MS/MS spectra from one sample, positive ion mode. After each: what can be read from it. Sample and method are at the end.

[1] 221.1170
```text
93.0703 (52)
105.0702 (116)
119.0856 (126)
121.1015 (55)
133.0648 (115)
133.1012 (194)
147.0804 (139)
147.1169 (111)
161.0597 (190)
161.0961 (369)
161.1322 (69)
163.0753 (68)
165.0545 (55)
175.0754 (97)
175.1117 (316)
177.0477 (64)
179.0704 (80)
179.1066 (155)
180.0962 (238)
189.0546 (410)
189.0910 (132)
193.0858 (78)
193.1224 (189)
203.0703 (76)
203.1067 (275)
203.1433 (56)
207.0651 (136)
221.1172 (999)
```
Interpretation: The ion is C13H17O3+. Retention 389 s.
Peak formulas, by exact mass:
  221.1172 precursor
  203.1067 C13H15O2+ (H2O lost)
  193.1224 C12H17O2+ (CO lost)
  193.0858 C11H13O3+ (C2H4 lost)
  189.0910 C12H13O2+ (CH4O lost)
  179.1066 C11H15O2+ (C2H2O lost)
  179.0704 C10H11O3+ (C3H6 lost)
  175.1117 C12H15O+ (CH2O2 lost)
  175.0754 C11H11O2+ (C2H6O lost)
  165.0545 C9H9O3+ (C4H8 lost)
  163.0753 C10H11O2+ (C3H6O lost)
  161.0961 C11H13O+ (C2H4O2 lost)
  161.0597 C10H9O2+ (C3H8O lost)
  147.1169 C11H15+ (C2H2O3 lost)
  147.0804 C10H11O+ (C3H6O2 lost)
  133.1012 C10H13+ (C3H4O3 lost)
  133.0648 C9H9O+ (C4H8O2 lost)
  121.1015 C9H13+ (C4H4O3 lost)
  119.0856 C9H11+ (C4H6O3 lost)
  105.0702 C8H9+ (C5H8O3 lost)
  93.0703 C7H9+ (C6H8O3 lost)

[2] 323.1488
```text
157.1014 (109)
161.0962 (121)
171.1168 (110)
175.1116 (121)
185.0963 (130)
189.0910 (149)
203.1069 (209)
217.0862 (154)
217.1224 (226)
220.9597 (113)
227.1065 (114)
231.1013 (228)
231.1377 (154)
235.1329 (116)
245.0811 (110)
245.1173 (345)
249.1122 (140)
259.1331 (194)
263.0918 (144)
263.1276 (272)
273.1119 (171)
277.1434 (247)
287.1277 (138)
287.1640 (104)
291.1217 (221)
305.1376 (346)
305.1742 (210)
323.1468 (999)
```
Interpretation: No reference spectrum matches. No confident formula. Losses from the precursor: 2 H2O to 287.1277, CH2O2 to 277.1434, C2H4O2 to 263.1276, CH2O2 + H2O to 259.1331. Fragments with one fitting formula: 171.1168 C13H15+, 157.1014 C12H13+. Retention 388 s.

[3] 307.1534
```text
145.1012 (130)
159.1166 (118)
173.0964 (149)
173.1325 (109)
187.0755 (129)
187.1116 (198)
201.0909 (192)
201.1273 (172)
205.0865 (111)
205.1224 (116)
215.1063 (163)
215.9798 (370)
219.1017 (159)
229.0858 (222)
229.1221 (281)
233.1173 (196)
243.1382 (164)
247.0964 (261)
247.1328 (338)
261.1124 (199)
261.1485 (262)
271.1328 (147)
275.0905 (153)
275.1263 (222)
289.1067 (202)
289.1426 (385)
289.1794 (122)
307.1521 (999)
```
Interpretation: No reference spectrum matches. No confident formula. Losses from the precursor: H2O to 289.1426, CH2O2 to 261.1485, C2H6O to 261.1124, C2H4O2 to 247.1328. Fragments with one fitting formula: 173.1325 C13H17+, 145.1012 C11H13+. Retention 387 s.

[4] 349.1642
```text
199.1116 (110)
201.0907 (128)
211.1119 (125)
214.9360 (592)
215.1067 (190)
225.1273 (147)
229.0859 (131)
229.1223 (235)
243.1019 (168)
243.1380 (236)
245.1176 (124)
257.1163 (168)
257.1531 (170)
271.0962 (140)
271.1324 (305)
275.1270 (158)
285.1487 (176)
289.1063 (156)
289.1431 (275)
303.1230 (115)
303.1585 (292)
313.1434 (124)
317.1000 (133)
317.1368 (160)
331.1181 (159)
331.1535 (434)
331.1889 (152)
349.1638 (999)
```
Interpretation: C19H25O6+; most likely C19H24O6 as [M+H]+. No structure assigned. Retention 391 s.
Peak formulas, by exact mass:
  349.1638 precursor
  313.1434 C19H21O4+ (2 H2O lost)
  303.1230 C17H19O5+ (C2H6O lost)
  289.1431 C17H21O4+ (C2H4O2 lost)
  285.1487 C18H21O3+ (CH2O2 + H2O lost)
  271.0962 C16H15O4+ (C3H10O2 lost)
  245.1176 C15H17O3+ (C4H8O3 lost)
  243.1380 C16H19O2+ (C3H6O4 lost)
  243.1019 C15H15O3+ (C4H10O3 lost)
  229.1223 C15H17O2+ (C4H8O4 lost)
  229.0859 C14H13O3+ (C5H12O3 lost)
  225.1273 C16H17O+ (C3H8O5 lost)
  215.1067 C14H15O2+ (C5H10O4 lost)
  211.1119 C15H15O+ (C4H10O5 lost)
  201.0907 C13H13O2+ (C6H12O4 lost)
  199.1116 C14H15O+ (C5H10O5 lost)

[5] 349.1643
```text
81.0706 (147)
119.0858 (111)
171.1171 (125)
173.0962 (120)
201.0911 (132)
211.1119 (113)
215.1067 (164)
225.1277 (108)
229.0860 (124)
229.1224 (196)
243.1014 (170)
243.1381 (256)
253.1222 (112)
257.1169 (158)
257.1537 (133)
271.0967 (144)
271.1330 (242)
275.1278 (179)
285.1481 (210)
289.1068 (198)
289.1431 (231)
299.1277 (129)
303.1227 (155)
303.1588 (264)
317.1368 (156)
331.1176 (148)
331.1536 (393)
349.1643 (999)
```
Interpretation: C19H25O6+; most likely C19H24O6 as [M+H]+. No structure assigned. Retention 384 s.
Peak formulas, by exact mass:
  349.1643 precursor
  303.1588 C18H23O4+ (CH2O2 lost)
  303.1227 C17H19O5+ (C2H6O lost)
  299.1277 C18H19O4+ (CH6O2 lost)
  289.1068 C16H17O5+ (C3H8O lost)
  275.1278 C16H19O4+ (C3H6O2 lost)
  271.1330 C17H19O3+ (C2H6O3 lost)
  271.0967 C16H15O4+ (C3H10O2 lost)
  257.1537 C17H21O2+ (C2H4O4 lost)
  257.1169 C16H17O3+ (C3H8O3 lost)
  253.1222 C17H17O2+ (C2H8O4 lost)
  243.1381 C16H19O2+ (C3H6O4 lost)
  243.1014 C15H15O3+ (C4H10O3 lost)
  229.1224 C15H17O2+ (C4H8O4 lost)
  229.0860 C14H13O3+ (C5H12O3 lost)
  225.1277 C16H17O+ (C3H8O5 lost)
  215.1067 C14H15O2+ (C5H10O4 lost)
  211.1119 C15H15O+ (C4H10O5 lost)
  201.0911 C13H13O2+ (C6H12O4 lost)
  173.0962 C12H13O+ (C7H12O5 lost)
  171.1171 C13H15+ (C6H10O6 lost)
  119.0858 C9H11+
  81.0706 C6H9+

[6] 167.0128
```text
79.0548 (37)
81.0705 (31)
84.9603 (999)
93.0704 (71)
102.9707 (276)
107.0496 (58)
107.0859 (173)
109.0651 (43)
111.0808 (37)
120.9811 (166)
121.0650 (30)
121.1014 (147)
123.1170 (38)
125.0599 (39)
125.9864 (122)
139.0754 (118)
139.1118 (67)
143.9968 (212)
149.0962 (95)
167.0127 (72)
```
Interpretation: Probably not a sample metabolite as such: calcium adduct ion, CaC5H7N2O2+. Retention 386 s.

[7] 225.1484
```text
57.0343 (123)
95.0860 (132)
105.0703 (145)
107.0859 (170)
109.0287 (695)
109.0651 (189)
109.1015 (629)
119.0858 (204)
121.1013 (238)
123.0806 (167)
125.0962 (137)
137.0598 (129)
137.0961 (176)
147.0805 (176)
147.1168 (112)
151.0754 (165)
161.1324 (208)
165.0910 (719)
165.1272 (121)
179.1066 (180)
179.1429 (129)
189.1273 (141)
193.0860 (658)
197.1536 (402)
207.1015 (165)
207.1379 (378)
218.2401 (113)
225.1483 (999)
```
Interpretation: C13H21O3+; most likely C13H20O3 as [M+H]+. No structure assigned. Retention 388 s.
Peak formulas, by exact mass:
  225.1483 precursor
  207.1379 C13H19O2+ (H2O lost)
  197.1536 C12H21O2+ (CO lost)
  189.1273 C13H17O+ (2 H2O lost)
  179.1429 C12H19O+ (CH2O2 lost)
  179.1066 C11H15O2+ (C2H6O lost)
  165.1272 C11H17O+ (C2H4O2 lost)
  165.0910 C10H13O2+ (C3H8O lost)
  161.1324 C12H17+ (CH2O2 + H2O lost)
  151.0754 C9H11O2+ (C4H10O lost)
  147.1168 C11H15+ (C2H6O3 lost)
  147.0805 C10H11O+ (C3H10O2 lost)
  137.0961 C9H13O+ (C4H8O2 lost)
  137.0598 C8H9O2+ (C5H12O lost)
  125.0962 C8H13O+ (C5H8O2 lost)
  123.0806 C8H11O+ (C5H10O2 lost)
  121.1013 C9H13+ (C4H8O3 lost)
  119.0858 C9H11+ (C4H10O3 lost)
  109.1015 C8H13+ (C5H8O3 lost)
  109.0651 C7H9O+ (C6H12O2 lost)
  109.0287 C6H5O2+ (C7H16O lost)
  107.0859 C8H11+ (C5H10O3 lost)
  105.0703 C8H9+ (C5H12O3 lost)
  95.0860 C7H11+ (C6H10O3 lost)
  57.0343 C3H5O+ (C10H16O2 lost)

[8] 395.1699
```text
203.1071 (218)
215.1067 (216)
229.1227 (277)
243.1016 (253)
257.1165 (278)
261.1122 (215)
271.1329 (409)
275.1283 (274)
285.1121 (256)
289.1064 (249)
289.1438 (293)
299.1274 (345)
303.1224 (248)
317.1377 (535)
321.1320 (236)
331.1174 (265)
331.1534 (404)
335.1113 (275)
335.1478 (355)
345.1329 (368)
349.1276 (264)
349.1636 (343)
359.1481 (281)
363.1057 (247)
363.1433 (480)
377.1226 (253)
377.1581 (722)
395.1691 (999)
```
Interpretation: C20H27O8+; most likely C20H26O8 as [M+H]+. No structure assigned. Retention 387 s.

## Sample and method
Species named by the depositors: Synechococcus and Environmental
MS platform: Q-Exactive HF
Study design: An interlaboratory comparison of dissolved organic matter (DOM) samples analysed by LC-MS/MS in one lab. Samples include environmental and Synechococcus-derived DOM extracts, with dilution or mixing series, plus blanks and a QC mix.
Preparation in this study: DOM extracted on PPL solid phase; LC-MS/MS on Q-Exactive HF in positive mode, data-dependent MS2.
Run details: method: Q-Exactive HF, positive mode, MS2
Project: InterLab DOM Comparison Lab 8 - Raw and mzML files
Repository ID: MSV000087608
